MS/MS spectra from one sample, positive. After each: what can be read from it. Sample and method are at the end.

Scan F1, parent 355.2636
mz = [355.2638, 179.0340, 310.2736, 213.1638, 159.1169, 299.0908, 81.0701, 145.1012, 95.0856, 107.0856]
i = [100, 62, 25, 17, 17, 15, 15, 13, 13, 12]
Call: The ion is C24H35O2+. Class: Steroids and steroid derivatives. Possibly formed in the source. Eluted at 4.2 min.
Peaks:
- 81.0701: C6H9+
- 95.0856: C7H11+
- 107.0856: C8H11+
- 145.1012: C11H13+
- 159.1169: C12H15+
- 213.1638: C16H21+
- 355.2638: C24H35O2+ (precursor)

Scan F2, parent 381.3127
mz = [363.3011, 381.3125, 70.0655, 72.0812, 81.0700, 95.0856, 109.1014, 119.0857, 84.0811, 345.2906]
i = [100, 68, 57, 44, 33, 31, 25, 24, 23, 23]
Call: Likely formula C22H40N2O3 ([M+H]+, ion C22H41N2O3+). Eluted at 4.4 min.
Peaks:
- 70.0655: C4H8N+
- 72.0812: C4H10N+
- 81.0700: C6H9+
- 84.0811: C5H10N+
- 95.0856: C7H11+
- 109.1014: C8H13+
- 119.0857: C9H11+
- 345.2906: C22H37N2O+
- 363.3011: C22H39N2O2+
- 381.3125: C22H41N2O3+ (precursor)

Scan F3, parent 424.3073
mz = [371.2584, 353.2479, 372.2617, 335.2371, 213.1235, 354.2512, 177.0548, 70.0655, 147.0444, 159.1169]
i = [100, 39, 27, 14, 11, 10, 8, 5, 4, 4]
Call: Likely formula C24H38O5 ([M+NH4]+, ion C24H42NO5+). Class: Steroids and steroid derivatives. This scan alone may not settle the call. Eluted at 3.7 min.
Peaks:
- 147.0444: C9H7O2+
- 159.1169: C12H15+
- 177.0548: C10H9O3+
- 335.2371: C24H31O+
- 353.2479: C24H33O2+
- 371.2584: C24H35O3+
Chance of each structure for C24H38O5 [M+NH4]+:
- 0.13 7-Ketodeoxycholic acid, CC(CCC(=O)O)C1CCC2C3C(=O)CC4CC(O)CCC4(C)C3CC(O)C12C
- 0.03 CC(CCC(=O)O)C1CCC2C3C(O)CC4CC(O)CCC4(C)C3C(=O)CC12C
- 0.03 CC(CCC(=O)O)C1CCC2C3C(O)C(=O)C4CC(O)CCC4(C)C3CCC12C
- 0.81 other

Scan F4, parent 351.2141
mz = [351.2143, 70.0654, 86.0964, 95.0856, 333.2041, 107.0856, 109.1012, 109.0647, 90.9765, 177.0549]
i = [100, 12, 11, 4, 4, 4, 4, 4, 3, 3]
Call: Precursor loses H2O to 333.2041. Small ions: 109.1012 C8H13+, 107.0856 C8H11+, 95.0856 C7H11+, 86.0964 C5H12N+, 70.0654 C4H8N+. Eluted at 3.5 min.

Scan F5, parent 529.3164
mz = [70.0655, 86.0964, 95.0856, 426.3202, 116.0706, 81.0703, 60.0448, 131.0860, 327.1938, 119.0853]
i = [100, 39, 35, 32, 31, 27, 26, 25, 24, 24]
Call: Tentative composition C32H41N4O3+. Eluted at 4.1 min.
Peaks:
- 60.0448: C2H6NO+
- 70.0655: C4H8N+
- 81.0703: C6H9+
- 86.0964: C5H12N+
- 95.0856: C7H11+
- 116.0706: C5H10NO2+
- 119.0853: C9H11+
- 131.0860: C10H11+

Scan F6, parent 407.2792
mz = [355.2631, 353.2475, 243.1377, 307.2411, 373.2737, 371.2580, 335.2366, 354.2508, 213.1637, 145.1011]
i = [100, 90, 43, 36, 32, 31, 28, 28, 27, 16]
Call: The ion is C24H39O5+. Class: Steroids and steroid derivatives. Eluted at 4.0 min.
Peaks:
- 145.1011: C11H13+
- 213.1637: C16H21+
- 307.2411: C23H31+
- 335.2366: C24H31O+
- 353.2475: C24H33O2+
- 371.2580: C24H35O3+

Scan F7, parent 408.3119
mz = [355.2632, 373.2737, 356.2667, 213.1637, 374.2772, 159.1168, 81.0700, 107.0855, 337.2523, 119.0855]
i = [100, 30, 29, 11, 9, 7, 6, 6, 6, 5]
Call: Tentatively 7alpha-hydroxy-3-oxo-5beta-cholan-24-oate, CC(CCC(=O)O)C1CCC2C3C(O)CC4CC(=O)CCC4(C)C3CCC12C or a related isomer (C24H38O4, [M+NH4]+). Class: Steroids and steroid derivatives. Eluted at 4.1 min.
Peaks:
- 81.0700: C6H9+
- 107.0855: C8H11+
- 119.0855: C9H11+
- 159.1168: C12H15+
- 213.1637: C16H21+
- 337.2523: C24H33O+
- 355.2632: C24H35O2+
- 373.2737: C24H37O3+
Chance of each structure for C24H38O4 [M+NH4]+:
- 0.30 Apocholic acid, CC(CCC(=O)O)C1CCC2=C3CCC4CC(O)CCC4(C)C3CC(O)C21C
- 0.12 7alpha-hydroxy-3-oxo-5beta-cholan-24-oate, CC(CCC(=O)O)C1CCC2C3C(O)CC4CC(=O)CCC4(C)C3CCC12C
- 0.58 other

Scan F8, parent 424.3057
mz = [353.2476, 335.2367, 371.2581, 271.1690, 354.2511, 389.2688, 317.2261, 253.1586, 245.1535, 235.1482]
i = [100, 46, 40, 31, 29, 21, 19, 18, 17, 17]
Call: [M+NH4]+ of C24H38O5; best candidate, uncertain: 7-Ketodeoxycholic acid, CC(CCC(=O)O)C1CCC2C3C(=O)CC4CC(O)CCC4(C)C3CC(O)C12C. Class: Steroids and steroid derivatives. Eluted at 4.0 min.
Peaks:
- 335.2367: C24H31O+
- 353.2476: C24H33O2+
- 371.2581: C24H35O3+
- 389.2688: C24H37O4+
Chance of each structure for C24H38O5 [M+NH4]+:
- 0.67 7-Ketodeoxycholic acid, CC(CCC(=O)O)C1CCC2C3C(=O)CC4CC(O)CCC4(C)C3CC(O)C12C
- 0.33 other

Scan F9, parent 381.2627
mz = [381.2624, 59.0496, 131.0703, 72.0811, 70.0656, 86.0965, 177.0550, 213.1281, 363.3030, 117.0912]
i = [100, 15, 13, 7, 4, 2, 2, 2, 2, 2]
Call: Small ions: 117.0912 C6H13O2+, 86.0965 C5H12N+, 72.0811 C4H10N+, 70.0656 C4H8N+, 59.0496 C3H7O+. Eluted at 3.5 min.

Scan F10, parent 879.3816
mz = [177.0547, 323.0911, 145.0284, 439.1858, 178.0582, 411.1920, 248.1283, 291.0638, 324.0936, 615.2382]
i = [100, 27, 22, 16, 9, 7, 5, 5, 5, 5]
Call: Likely formula C48H54N4O12 ([M+H]+, ion C48H55N4O12+). This scan alone may not settle the call. Eluted at 3.5 min.
Peaks:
- 145.0284: C9H5O2+
- 177.0547: C10H9O3+
- 248.1283: C14H18NO3+
- 411.1920: C23H27N2O5+
- 439.1858: C24H27N2O6+
- 615.2382: C39H35O7+

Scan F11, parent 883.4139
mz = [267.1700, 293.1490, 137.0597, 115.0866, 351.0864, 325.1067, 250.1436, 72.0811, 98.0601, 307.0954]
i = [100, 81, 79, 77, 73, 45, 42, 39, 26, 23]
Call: Tentative composition C48H59N4O12+. Eluted at 3.7 min.
Peaks:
- 72.0811: C4H10N+
- 98.0601: C5H8NO+
- 115.0866: C5H11N2O+
- 137.0597: C8H9O2+
- 250.1436: C14H20NO3+
- 267.1700: C14H23N2O3+
- 293.1490: C15H21N2O4+

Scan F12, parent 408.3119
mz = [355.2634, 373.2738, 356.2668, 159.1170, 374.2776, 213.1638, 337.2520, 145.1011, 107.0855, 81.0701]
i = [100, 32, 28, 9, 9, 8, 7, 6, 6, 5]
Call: Tentatively 7alpha-hydroxy-3-oxo-5beta-cholan-24-oate, CC(CCC(=O)O)C1CCC2C3C(O)CC4CC(=O)CCC4(C)C3CCC12C or a related isomer (C24H38O4, [M+NH4]+). Class: Steroids and steroid derivatives. Eluted at 3.9 min.
Peaks:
- 81.0701: C6H9+
- 107.0855: C8H11+
- 145.1011: C11H13+
- 159.1170: C12H15+
- 213.1638: C16H21+
- 337.2520: C24H33O+
- 355.2634: C24H35O2+
- 373.2738: C24H37O3+
Chance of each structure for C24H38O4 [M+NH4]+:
- 0.30 Apocholic acid, CC(CCC(=O)O)C1CCC2=C3CCC4CC(O)CCC4(C)C3CC(O)C21C
- 0.12 7alpha-hydroxy-3-oxo-5beta-cholan-24-oate, CC(CCC(=O)O)C1CCC2C3C(O)CC4CC(=O)CCC4(C)C3CCC12C
- 0.58 other

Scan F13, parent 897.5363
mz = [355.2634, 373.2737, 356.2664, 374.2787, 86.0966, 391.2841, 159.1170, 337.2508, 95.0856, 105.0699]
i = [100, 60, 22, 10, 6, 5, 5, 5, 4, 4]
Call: Small ions: 159.1170 C12H15+, 86.0966 C5H12N+. Eluted at 4.1 min.

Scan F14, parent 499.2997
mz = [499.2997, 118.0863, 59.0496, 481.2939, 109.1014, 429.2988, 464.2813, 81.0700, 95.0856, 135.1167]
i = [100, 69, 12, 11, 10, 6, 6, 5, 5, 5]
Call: Small ions: 135.1167 C10H15+, 118.0863 C5H12NO2+, 109.1014 C8H13+, 95.0856 C7H11+, 81.0700 C6H9+, 59.0496 C3H7O+. Eluted at 4.2 min.

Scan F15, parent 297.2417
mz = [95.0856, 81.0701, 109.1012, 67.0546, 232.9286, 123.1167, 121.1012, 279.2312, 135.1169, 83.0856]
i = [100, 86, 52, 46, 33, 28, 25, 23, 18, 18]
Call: Tentatively the lipid FA 18:1;O2 (C18H34O4, [M+H-H2O]+). Eluted at 4.2 min.
Peaks:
- 67.0546: C5H7+
- 81.0701: C6H9+
- 83.0856: C6H11+
- 95.0856: C7H11+
- 109.1012: C8H13+
- 121.1012: C9H13+
- 123.1167: C9H15+
- 135.1169: C10H15+
- 279.2312: C18H31O2+

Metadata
Source: Mus musculus
Acquired on: Q Exactive
Run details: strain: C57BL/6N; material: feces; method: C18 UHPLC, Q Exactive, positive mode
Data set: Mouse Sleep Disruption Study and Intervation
Keywords: Sleep Disruption
MassIVE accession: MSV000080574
